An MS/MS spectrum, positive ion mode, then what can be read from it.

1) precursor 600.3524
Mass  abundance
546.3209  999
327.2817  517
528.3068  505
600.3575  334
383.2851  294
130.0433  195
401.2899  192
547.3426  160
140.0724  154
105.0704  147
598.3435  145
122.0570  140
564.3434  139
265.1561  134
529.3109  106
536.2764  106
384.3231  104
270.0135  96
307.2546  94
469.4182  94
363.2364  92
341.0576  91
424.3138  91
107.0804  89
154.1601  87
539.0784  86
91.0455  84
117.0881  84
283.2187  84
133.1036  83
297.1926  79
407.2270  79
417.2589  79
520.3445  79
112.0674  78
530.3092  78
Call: Precursor loses 3 H2O to 546.3209. By mass alone: 154.1601 C10H20N+. RT = 22.6 min

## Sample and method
Source: Bacteria (unidentified marine isolate)
MS platform: micrOTOF-Q II
Run details: material: bacterial culture extract; extract: ethyl acetate; method: C18 reverse phase, ESI positive, micrOTOF-Q II; insecticidal activity class: C; medium: A1 liquid medium
Data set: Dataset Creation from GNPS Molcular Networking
